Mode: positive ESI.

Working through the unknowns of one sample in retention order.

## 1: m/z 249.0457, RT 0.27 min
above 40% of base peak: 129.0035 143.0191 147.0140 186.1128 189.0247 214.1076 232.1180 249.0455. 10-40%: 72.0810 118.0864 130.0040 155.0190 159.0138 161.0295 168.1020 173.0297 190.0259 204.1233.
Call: Mass differences fit C2H4O2 to 189.0247.

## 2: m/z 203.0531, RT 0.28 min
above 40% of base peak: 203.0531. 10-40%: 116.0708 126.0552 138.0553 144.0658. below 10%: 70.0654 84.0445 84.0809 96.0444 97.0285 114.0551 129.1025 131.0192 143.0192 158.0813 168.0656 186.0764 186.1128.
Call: Small ions: 138.0553 C7H8NO2+, 126.0552 C6H8NO2+, 96.0444 C5H6NO+, 84.0445 C4H6NO+. Commonly read as 84.0445 (glutamate or glutamine fragment), though other structures fit.

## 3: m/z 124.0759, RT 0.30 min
above 40% of base peak: 124.0758 [precursor]. 10-40%: 96.0444 [C5H6NO+ loss of C2H4]. below 10%: 80.0496 [C5H6N+ loss of C2H4O] 84.9598 97.0478 100.0243 108.0444 [C6H6NO+ loss of CH4] 119.0190.
Call: C7H10NO+; most likely C7H9NO as [M+H]+. No structure assigned.

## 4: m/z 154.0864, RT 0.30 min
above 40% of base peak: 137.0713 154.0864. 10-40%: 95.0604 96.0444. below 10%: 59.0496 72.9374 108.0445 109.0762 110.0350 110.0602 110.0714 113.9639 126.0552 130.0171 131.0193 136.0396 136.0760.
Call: Ion formula probably C8H12NO2+.

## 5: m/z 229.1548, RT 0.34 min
above 40% of base peak: 229.1548 [precursor]. 10-40%: 70.0654 [C4H8N+] 142.0865 [C7H12NO2+ loss of C4H9NO] 184.1085. below 10%: 60.0812 [C3H10N+] 72.0810 [C4H10N+] 81.0336 [C5H5O+] 84.0445 [C4H6NO+] 86.0601 [C4H8NO+] 98.0601 [C5H8NO+] 99.0441 [C5H7O2+] 113.0347 [C4H5N2O2+] 116.0708 [C5H10NO2+] 118.0864 [C5H12NO2+] 183.1133 [C9H15N2O2+ loss of C2H6O] 194.0817 212.0920 212.1031.
Call: Ion formula probably C11H21N2O3+.

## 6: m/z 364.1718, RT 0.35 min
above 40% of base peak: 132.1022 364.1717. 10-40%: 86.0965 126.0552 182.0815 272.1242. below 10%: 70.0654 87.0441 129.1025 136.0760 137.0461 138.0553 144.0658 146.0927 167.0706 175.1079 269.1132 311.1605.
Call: Ranked ion formulas (unconfirmed): C14H26N3O8+ (score 0.65, explains 89%). The first would be C14H25N3O8 as [M+H]+. Under C14H26N3O8+: main product ions: 272.1242 C11H18N3O5+, 269.1132 C12H17N2O5+, 182.0815 C9H12NO3+, 175.1079 C7H15N2O3+, 167.0706 C9H11O3+, 146.0927 C5H12N3O2+, 144.0658 C6H10NO3+, 138.0553 C7H8NO2+, 136.0760 C8H10NO+, 132.1022 C6H14NO2+, 129.1025 C6H13N2O+, 126.0552 C6H8NO2+, 87.0441 C4H7O2+, 86.0965 C5H12N+, 70.0654 C4H8N+.

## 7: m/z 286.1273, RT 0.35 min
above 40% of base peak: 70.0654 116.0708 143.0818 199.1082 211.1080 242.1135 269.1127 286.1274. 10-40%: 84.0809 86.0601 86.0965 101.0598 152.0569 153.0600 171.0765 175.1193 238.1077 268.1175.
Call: Ion formula probably C11H21NNaO6+. This ion alone may not settle the call.

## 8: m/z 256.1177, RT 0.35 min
above 40% of base peak: 256.1178 [precursor]. 10-40%: 70.0654 [C4H8N+] 81.0336 [C5H5O+] 97.0285 [C5H5O2+] 101.0598 [C5H9O2+] 116.0708 [C5H10NO2+] 123.0442 [C7H7O2+] 139.0505 144.0658 [C6H10NO3+] 156.0657 [C7H10NO3+] 166.0976 220.0970 [C12H14NO3+ loss of 2 H2O] 238.1076 [C12H16NO4+ loss of H2O]. below 10%: 111.0442 [C6H7O2+] 126.0552 [C6H8NO2+] 210.1127 [C11H16NO3+ loss of CH2O2] 239.1013 240.0867 [C11H14NO5+ loss of CH4].
Call: Ion formula probably C12H18NO5+.

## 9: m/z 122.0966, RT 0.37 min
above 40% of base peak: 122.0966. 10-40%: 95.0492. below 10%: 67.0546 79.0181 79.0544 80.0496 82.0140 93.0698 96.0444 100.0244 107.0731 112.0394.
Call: C8H12N+; most likely C8H11N as [M+H]+. No structure assigned.

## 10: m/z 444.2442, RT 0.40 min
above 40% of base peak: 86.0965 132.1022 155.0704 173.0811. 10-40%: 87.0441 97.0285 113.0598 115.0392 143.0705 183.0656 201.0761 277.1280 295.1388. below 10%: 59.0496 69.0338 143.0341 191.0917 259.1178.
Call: Ranked ion formulas (unconfirmed): C18H38NO11+ (score 0.76, explains 93%). Under C18H38NO11+: peaks explained: 295.1388 C12H23O8+, 201.0761 C9H13O5+, 191.0917 C8H15O5+, 183.0656 C9H11O4+, 173.0811 C8H13O4+, 155.0704 C8H11O3+, 143.0705 C7H11O3+, 143.0341 C6H7O4+, 115.0392 C5H7O3+, 113.0598 C6H9O2+, 97.0285 C5H5O2+, 87.0441 C4H7O2+, 69.0338 C4H5O+, 59.0496 C3H7O+.

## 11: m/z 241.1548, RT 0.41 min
above 40% of base peak: 241.1547 [precursor]. 10-40%: 224.1031. below 10%: 58.0656 [C3H8N+] 70.0654 [C4H8N+] 81.0336 [C5H5O+] 84.0809 [C5H10N+] 86.0601 [C4H8NO+] 101.0598 [C5H9O2+] 111.0442 [C6H7O2+] 130.0502 [C5H8NO3+] 132.1023 [C6H14NO2+] 140.0710 [C7H10NO2+] 141.1025 [C7H13N2O+] 178.0977 196.0973 [C10H14NO3+ loss of C2H7N] 223.1076 223.1441 [C12H19N2O2+ loss of H2O] 224.0918.
Call: Ion formula probably C12H21N2O3+. A better scan would help confirm this.

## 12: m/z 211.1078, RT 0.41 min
above 40% of base peak: 194.0930 211.1079 [precursor]. 10-40%: 55.0547 [C4H7+] 101.0598 [C5H9O2+] 110.0602 [C6H8NO+] 111.0554 [C5H7N2O+] 125.0712 [C6H9N2O+ loss of C4H6O2] 149.0599 [C9H9O2+ loss of CH6N2O] 152.0708 [C8H10NO2+ loss of C2H5NO] 152.0819 166.0864 [C9H12NO2+ loss of CH3NO] 193.0976 [C10H13N2O2+ loss of H2O] 194.0819 [C10H12NO3+ loss of NH3] 195.0770 [C9H11N2O3+ loss of CH4]. below 10%: 70.0654 [C4H8N+] 83.0493 [C5H7O+] 87.0441 [C4H7O2+] 176.0821.
Call: Ion formula probably C10H15N2O3+.

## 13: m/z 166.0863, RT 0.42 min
above 40% of base peak: 166.0865 [precursor]. 10-40%: 84.9598. below 10%: 59.0496 [C3H7O+] 61.0288 [C2H5O2+] 74.0239 [C2H4NO2+ loss of C7H8] 81.0337 [C5H5O+ loss of C4H7NO] 87.0441 [C4H7O2+ loss of C5H5N] 89.0598 101.0599 [C5H9O2+ loss of C4H3N] 102.9703 103.0391 109.0523 [C6H7NO+•] 120.0811 [C8H10N+ loss of CH2O2] 122.0603 [C7H8NO+ loss of C2H4O] 123.0444 [C7H7O2+ loss of C2H5N] 140.0710 [C7H10NO2+ loss of C2H2] 144.9978 150.0551 [C8H8NO2+ loss of CH4].
Call: C9H12NO2+; most likely C9H11NO2 as [M+H]+. No structure assigned.
Possible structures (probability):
Phenylalanine, NC(Cc1ccccc1)C(=O)O as [M+H]+: 0.46
Corbadrine, CC(N)C(O)c1ccc(O)c(O)c1 as [M+H-H2O]+: 0.03
none of these: 0.51

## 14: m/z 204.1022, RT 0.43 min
above 40% of base peak: 204.1022 [precursor]. 10-40%: 130.0502. below 10%: 81.0337 [C5H5O+] 83.0493 [C5H7O+] 84.0445 [C4H6NO+] 86.0602 [C4H8NO+] 86.0965 96.0444 [C5H6NO+] 98.0601 [C5H8NO+] 102.0551 [C4H8NO2+] 107.0730 [C7H9N+•] 111.0442 [C6H7O2+ loss of C6H7N] 140.0710 [C7H10NO2+ loss of C5H4] 144.0658 148.0607 158.1177 160.0757 [C10H10NO+ loss of C2H4O] 162.1025.
Call: Ion formula probably C12H14NO2+. A better scan would help confirm this.

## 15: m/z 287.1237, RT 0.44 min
above 40% of base peak: 140.0709 [C7H10NO2+] 211.1080 [C10H15N2O3+ loss of C2H4O3] 241.1183 [C11H17N2O4+ loss of CH2O2] 244.0969 269.1130 [C12H17N2O5+ loss of H2O] 270.0761. 10-40%: 70.0654 [C4H8N+] 72.0811 [C4H10N+] 81.0337 [C5H5O+] 116.0709 [C5H10NO2+] 128.0708 [C6H10NO2+] 142.0865 [C7H12NO2+] 144.1022 [C7H14NO2+] 169.0973 [C8H13N2O2+] 197.0925 [C9H13N2O3+ loss of C3H6O3] 212.1115 270.1165 287.1241 [precursor].
Call: C12H19N2O6+; most likely C12H18N2O6 as [M+H]+. No structure assigned.

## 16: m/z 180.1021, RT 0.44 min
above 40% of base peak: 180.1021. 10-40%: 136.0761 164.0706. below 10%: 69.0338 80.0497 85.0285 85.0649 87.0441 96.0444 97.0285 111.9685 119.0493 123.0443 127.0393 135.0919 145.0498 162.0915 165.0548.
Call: Mass differences fit H2O to 162.0915. Ranked ion formulas (unconfirmed): C10H14NO2+ (score 0.87, explains 72%). The first would be C10H13NO2 as [M+H]+. Under C10H14NO2+: assigned ions: 164.0706 C9H10NO2+, 162.0915 C10H12NO+, 136.0761 C8H10NO+, 123.0443 C7H7O2+, 119.0493 C8H7O+, 97.0285 C5H5O2+, 96.0444 C5H6NO+, 87.0441 C4H7O2+, 85.0649 C5H9O+, 85.0285 C4H5O2+, 80.0497 C5H6N+, 69.0338 C4H5O+.

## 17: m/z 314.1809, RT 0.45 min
above 40% of base peak: 101.0598 [C5H9O2+] 143.0706 [C7H11O3+]. 10-40%: 59.0496 [C3H7O+] 85.0285 [C4H5O2+] 87.0442 [C4H7O2+] 97.0285 [C5H5O2+] 113.0598 [C6H9O2+] 161.0809 [C7H13O4+] 185.0812 [C9H13O4+]. below 10%: 57.0340 [C3H5O+] 70.0655 81.0337 [C5H5O+] 83.0493 [C5H7O+] 99.0442 [C5H7O2+] 109.0286 [C6H5O2+] 111.0442 [C6H7O2+] 144.0739 167.0704 [C9H11O3+].
Call: C12H28NO8+; most likely C12H24O8 as [M+NH4]+. No structure assigned.

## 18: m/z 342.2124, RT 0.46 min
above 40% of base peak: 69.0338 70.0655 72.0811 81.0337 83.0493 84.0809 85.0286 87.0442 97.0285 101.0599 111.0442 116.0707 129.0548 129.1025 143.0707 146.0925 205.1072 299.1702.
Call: Ranked ion formulas (unconfirmed): C14H32NO8+ (score 0.54, explains 82%). Under C14H32NO8+: peaks explained: 299.1702 C12H27O8+, 143.0707 C7H11O3+, 129.0548 C6H9O3+, 111.0442 C6H7O2+, 101.0599 C5H9O2+, 97.0285 C5H5O2+, 87.0442 C4H7O2+, 85.0286 C4H5O2+, 83.0493 C5H7O+, 81.0337 C5H5O+, 69.0338 C4H5O+.

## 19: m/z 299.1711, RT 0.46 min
above 40% of base peak: 69.0338 [C4H5O+] 101.0598 [C5H9O2+] 111.0442 [C6H7O2+]. 10-40%: 55.0547 [C4H7+] 59.0496 [C3H7O+] 61.0289 [C2H5O2+] 81.0337 [C5H5O+] 83.0493 [C5H7O+] 85.0285 [C4H5O2+] 87.0441 [C4H7O2+] 99.0441 [C5H7O2+] 113.0598 [C6H9O2+] 129.0548 [C6H9O3+] 143.0706 [C7H11O3+] 152.0568 205.1074 [C9H17O5+ loss of C3H10O3] 209.1288. below 10%: 57.0340 [C3H5O+].
Call: Ion formula probably C12H27O8+.

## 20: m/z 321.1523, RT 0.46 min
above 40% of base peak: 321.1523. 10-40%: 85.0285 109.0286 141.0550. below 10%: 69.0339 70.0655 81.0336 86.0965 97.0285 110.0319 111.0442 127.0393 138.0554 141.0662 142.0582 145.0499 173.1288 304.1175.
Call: Small ions: 173.1288 C8H17N2O2+, 141.0662 C6H9N2O2+, 141.0550 C7H9O3+, 138.0554 C7H8NO2+, 127.0393 C6H7O3+, 111.0442 C6H7O2+, 109.0286 C6H5O2+, 97.0285 C5H5O2+, 86.0965 C5H12N+, 85.0285 C4H5O2+, 81.0336 C5H5O+, 70.0655 C4H8N+, 69.0339 C4H5O+.

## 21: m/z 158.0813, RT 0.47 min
above 40% of base peak: 158.0812 [precursor]. 10-40%: 112.0758 [C6H10NO+ loss of CH2O2] 140.0709 [C7H10NO2+ loss of H2O]. below 10%: 55.9349 70.0654 [C4H8N+ loss of C3H4O3] 84.0809 [C5H10N+ loss of C2H2O3] 97.0076 100.0393 [C4H6NO2+ loss of C3H6O] 106.9920 113.0709 113.0791 113.9638 114.0551 [C5H8NO2+ loss of C2H4O] 125.0027 128.9510 135.9458.
Call: C7H12NO3+; most likely C7H11NO3 as [M+H]+. No structure assigned.

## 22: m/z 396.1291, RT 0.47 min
above 40% of base peak: 396.1292 [precursor]. 10-40%: 378.1185 [C18H20NO8+ loss of H2O]. below 10%: 70.0654 [C4H8N+] 81.0336 [C5H5O+] 84.0809 [C5H10N+] 86.0965 [C5H12N+] 110.0715 111.0441 [C6H7O2+] 125.0236 [C6H5O3+] 130.0500 [C5H8NO3+] 136.0761 [C8H10NO+] 140.0345 [C6H6NO3+] 216.0657 [C12H10NO3+] 245.0683 [C13H11NO4+•] 246.0758 [C13H12NO4+] 287.0785 [C15H13NO5+•] 288.0866 [C15H14NO5+] 350.1234 [C17H20NO7+ loss of CH2O2].
Call: C18H22NO9+; most likely C18H21NO9 as [M+H]+. No structure assigned.

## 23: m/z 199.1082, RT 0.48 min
above 40% of base peak: 81.0337 [C5H5O+] 163.0867 [C9H11N2O+ loss of 2 H2O] 171.0878 181.0975 [C9H13N2O2+ loss of H2O] 199.1082 [precursor]. 10-40%: 72.0811 [C4H10N+] 85.0285 [C4H5O2+] 86.0965 [C5H12N+] 121.0763 [C7H9N2+ loss of C2H6O3] 128.0709 [C6H10NO2+ loss of C3H5NO] 128.1073 [C7H14NO+ loss of C2HNO2] 128.9511 135.0920 [C8H11N2+ loss of CH2O2 + H2O] 137.0601 [C8H9O2+ loss of CH6N2O] 154.0865 [C8H12NO2+ loss of CH3NO] 156.0645 181.1338 182.0816 [C9H12NO3+ loss of NH3].
Call: Composition C9H15N2O3+; not identified further.

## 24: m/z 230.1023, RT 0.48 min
above 40% of base peak: 86.0965 [C5H12N+]. 10-40%: 56.0500 [C3H6N+] 70.0654 [C4H8N+] 102.0550 [C4H8NO2+] 124.0396 [C6H6NO2+] 140.1073 [C8H14NO+ loss of C2H2O4] 142.0865 [C7H12NO2+ loss of C3H4O3] 186.1128 [C9H16NO3+ loss of CO2] 200.0921 [C9H14NO4+ loss of CH2O] 214.1076. below 10%: 84.0809 [C5H10N+] 100.0757 [C5H10NO+] 101.0598 [C5H9O2+] 104.0706 [C4H10NO2+] 116.0708 [C5H10NO2+] 186.0763 [C8H12NO4+ loss of C2H4O] 186.1493 188.0921 [C8H14NO4+ loss of C2H2O].
Call: C10H16NO5+; most likely C10H15NO5 as [M+H]+. No structure assigned.

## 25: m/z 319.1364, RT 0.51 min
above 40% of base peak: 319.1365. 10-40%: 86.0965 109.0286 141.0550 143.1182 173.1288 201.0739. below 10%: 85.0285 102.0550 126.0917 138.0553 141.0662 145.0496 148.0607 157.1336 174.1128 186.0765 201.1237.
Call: Small ions: 174.1128 C8H16NO3+, 173.1288 C8H17N2O2+, 157.1336 C8H17N2O+, 148.0607 C5H10NO4+, 143.1182 C7H15N2O+, 141.0662 C6H9N2O2+, 141.0550 C7H9O3+, 138.0553 C7H8NO2+, 126.0917 C7H12NO+, 109.0286 C6H5O2+, 102.0550 C4H8NO2+, 86.0965 C5H12N+, 85.0285 C4H5O2+. Commonly read as 86.0965 (leucine or isoleucine immonium), though other structures fit.
